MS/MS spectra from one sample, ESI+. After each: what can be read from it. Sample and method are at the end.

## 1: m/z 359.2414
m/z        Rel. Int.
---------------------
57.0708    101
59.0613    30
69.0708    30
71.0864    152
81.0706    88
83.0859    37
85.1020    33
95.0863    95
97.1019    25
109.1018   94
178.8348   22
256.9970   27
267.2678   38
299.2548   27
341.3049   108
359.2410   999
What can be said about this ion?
C17H36NaO6+; most likely C17H36O6 as [M+Na]+. No structure assigned. Likely class: Organooxygen compounds. Another ion of the same compound would help confirm this. Estimated probability 0.87. Eluted at 7.0 min.
Assigned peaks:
- m/z 57.0708 C4H9+
- m/z 69.0708 C5H9+
- m/z 71.0864 C5H11+
- m/z 81.0706 C6H9+
- m/z 83.0859 C6H11+
- m/z 85.1020 C6H13+
- m/z 95.0863 C7H11+
- m/z 97.1019 C7H13+
- m/z 109.1018 C8H13+
- m/z 359.2410 precursor

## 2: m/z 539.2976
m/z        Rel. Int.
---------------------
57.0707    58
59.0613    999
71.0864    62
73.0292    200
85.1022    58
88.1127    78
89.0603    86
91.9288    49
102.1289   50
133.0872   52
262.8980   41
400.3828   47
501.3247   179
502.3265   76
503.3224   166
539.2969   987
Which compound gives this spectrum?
Losses from the precursor: HCl to 503.3224. By mass alone: 89.0603 C4H9O2+, 88.1127 C5H14N+, 85.1022 C6H13+, 73.0292 C3H5O2+, 71.0864 C5H11+, 59.0613 C2H7N2+, 57.0707 C4H9+. Eluted at 7.0 min.

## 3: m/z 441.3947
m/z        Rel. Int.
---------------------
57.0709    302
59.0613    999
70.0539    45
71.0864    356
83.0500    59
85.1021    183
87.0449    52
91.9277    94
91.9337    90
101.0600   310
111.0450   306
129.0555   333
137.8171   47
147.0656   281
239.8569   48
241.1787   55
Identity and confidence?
C27H53O4+; most likely C27H52O4 as [M+H]+. No structure assigned. Likely class: Fatty Acyls. Estimated probability 0.89. Eluted at 7.0 min.
Assigned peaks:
- m/z 57.0709 C4H9+
- m/z 71.0864 C5H11+
- m/z 83.0500 C5H7O+
- m/z 85.1021 C6H13+
- m/z 87.0449 C4H7O2+
- m/z 101.0600 C5H9O2+
- m/z 111.0450 C6H7O2+
- m/z 129.0555 C6H9O3+
- m/z 147.0656 C6H11O4+
Candidates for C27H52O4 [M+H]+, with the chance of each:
- CCCCCCCCCCCCCOC(=O)CCCCC(=O)OCCCCCCCC (in silico), p=0.14
- none of these, p=0.86

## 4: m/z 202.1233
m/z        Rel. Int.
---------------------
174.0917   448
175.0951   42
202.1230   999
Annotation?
[M+H]+ of C13H15NO; best candidate, uncertain: 6-ethoxy-2,4-dimethylquinoline, CCOc1ccc2nc(C)cc(C)c2c1. Estimated probability 0.66. Eluted at 7.0 min.
Assigned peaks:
- m/z 174.0917 C11H12NO+ loss of C2H4
- m/z 202.1230 precursor
Candidates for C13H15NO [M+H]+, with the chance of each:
- 6-ethoxy-2,4-dimethylquinoline, CCOc1ccc2nc(C)cc(C)c2c1, p=0.66
- none of these, p=0.34

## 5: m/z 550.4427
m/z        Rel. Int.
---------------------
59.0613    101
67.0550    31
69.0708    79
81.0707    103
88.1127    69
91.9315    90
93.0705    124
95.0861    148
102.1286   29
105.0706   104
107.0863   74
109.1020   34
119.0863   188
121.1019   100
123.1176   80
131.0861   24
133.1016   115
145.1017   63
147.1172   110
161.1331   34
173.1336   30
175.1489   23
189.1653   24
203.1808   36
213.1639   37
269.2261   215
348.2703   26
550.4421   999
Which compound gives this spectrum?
Tentative formulas, best first: C40H56N+ (90% of fragment height); C33H60NO5+ (90% of fragment height). By mass alone: 123.1176 C9H15+, 121.1019 C9H13+, 119.0863 C9H11+, 109.1020 C8H13+, 107.0863 C8H11+, 105.0706 C8H9+, 102.1286 C6H16N+, 95.0861 C7H11+, 93.0705 C7H9+, 88.1127 C5H14N+, 81.0707 C6H9+, 69.0708 C5H9+, 67.0550 C5H7+, 59.0613 C2H7N2+. Eluted at 7.0 min.

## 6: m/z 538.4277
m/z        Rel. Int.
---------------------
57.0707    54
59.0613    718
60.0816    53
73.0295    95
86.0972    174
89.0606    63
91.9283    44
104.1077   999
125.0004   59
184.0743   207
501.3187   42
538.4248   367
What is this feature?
Ion formula probably C28H61NO6P+. This scan alone may not settle the call. Estimated probability 0.78. Eluted at 7.1 min.
Assigned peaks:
- m/z 57.0707 C4H9+
- m/z 60.0816 C3H10N+
- m/z 73.0295 C3H5O2+
- m/z 86.0972 C5H12N+
- m/z 104.1077 C5H14NO+
- m/z 125.0004 C2H6O4P+
- m/z 538.4248 precursor

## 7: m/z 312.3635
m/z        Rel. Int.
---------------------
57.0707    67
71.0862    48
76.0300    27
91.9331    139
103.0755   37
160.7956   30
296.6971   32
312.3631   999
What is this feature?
Ion formula probably C21H46N+. This scan alone may not settle the call. Eluted at 7.0 min.

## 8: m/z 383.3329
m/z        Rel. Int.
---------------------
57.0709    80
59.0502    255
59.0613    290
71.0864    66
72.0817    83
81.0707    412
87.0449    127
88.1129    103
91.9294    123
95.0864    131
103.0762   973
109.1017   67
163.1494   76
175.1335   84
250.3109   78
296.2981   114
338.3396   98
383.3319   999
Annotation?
By mass alone: 163.1494 C12H19+, 95.0864 C7H11+, 88.1129 C5H14N+, 87.0449 C4H7O2+, 81.0707 C6H9+, 72.0817 C4H10N+, 71.0864 C5H11+, 59.0613 C2H7N2+, 59.0502 C3H7O+, 57.0709 C4H9+. Eluted at 7.1 min.

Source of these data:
Organism: Homo sapiens
Mass spectrometer: Q-Exactive
Preparation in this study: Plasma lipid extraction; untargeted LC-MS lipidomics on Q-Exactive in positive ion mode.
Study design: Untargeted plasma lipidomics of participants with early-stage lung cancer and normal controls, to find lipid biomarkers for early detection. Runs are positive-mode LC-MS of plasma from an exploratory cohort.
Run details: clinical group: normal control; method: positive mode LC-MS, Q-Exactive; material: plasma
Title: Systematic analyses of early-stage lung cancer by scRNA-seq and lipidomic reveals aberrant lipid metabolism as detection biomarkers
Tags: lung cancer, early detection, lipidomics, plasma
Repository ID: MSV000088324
